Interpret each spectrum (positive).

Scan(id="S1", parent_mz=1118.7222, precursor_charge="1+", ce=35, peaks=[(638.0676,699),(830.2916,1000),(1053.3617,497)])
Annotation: Ion formula probably C60H96N9O11+. Another ion of the same compound would help confirm this. Some main peaks are unassigned, so the spectrum may be mixed. It comes off at 13.2 min.

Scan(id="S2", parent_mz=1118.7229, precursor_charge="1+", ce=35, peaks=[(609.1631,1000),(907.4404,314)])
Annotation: Ion formula probably C60H96N9O11+. Another ion of the same compound would help confirm this. Some main peaks are unassigned, so the spectrum may be mixed. It comes off at 13.2 min.

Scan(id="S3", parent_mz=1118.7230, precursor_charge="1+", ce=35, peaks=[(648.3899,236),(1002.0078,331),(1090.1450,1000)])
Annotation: Ion formula probably C60H96N9O11+. Another ion of the same compound would help confirm this. Some main peaks are unassigned, so the spectrum may be mixed. It comes off at 13.2 min.

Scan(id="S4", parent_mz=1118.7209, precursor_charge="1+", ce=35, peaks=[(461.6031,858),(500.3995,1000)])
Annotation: Ion formula probably C60H96N9O11+. Another ion of the same compound would help confirm this. It comes off at 13.1 min.

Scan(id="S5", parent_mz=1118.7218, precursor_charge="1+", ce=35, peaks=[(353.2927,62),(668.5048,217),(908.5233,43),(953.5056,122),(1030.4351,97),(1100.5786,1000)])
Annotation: Ion formula probably C60H96N9O11+. Another ion of the same compound would help confirm this. Some main peaks are unassigned, so the spectrum may be mixed. It comes off at 13.4 min.

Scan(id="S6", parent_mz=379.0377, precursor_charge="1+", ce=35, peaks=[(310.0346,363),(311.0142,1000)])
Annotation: Likely inorganic or metal-containing ion. This scan alone may not settle the call. It comes off at 13.1 min.

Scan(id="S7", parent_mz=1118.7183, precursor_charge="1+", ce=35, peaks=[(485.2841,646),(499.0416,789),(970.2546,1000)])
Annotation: Ion formula probably C60H96N9O11+. Another ion of the same compound would help confirm this. It comes off at 13.0 min.

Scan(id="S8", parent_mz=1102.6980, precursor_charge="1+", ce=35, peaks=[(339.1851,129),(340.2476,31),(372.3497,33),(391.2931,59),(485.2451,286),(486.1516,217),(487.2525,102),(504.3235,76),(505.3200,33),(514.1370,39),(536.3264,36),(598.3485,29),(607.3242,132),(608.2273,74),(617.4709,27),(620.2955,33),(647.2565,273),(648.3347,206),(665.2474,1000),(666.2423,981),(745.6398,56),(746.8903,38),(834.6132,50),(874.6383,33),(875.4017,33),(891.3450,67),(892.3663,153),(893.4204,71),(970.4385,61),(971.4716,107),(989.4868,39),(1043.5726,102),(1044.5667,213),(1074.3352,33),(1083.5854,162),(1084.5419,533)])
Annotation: [M+H]+ of C60H92N8O11; a weak lead is Aureobasidin A, CCC(C)C1NC(=O)C2CCCN2C(=O)C(Cc2ccccc2)N(C)C(=O)C(Cc2ccccc2)NC(=O)C(C(C)C)N(C)C(=O)C(C(C)CC)OC(=O)C(C(C)(C)O)N(C)C(=O)C(CC(C)C)NC(=O)C(C(C)C)N(C)C1=O or something close to it. The selected precursor is its M+1 isotope peak. It comes off at 13.2 min.

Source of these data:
Study organism: Brassica oleracea var. capitata
Mass spectrometer: LTQ-FT (Thermo Fisher Scientific)
Run details: tissue: leaf; organism: Brassica oleracea var. capitata; cultivar: T-767
Project: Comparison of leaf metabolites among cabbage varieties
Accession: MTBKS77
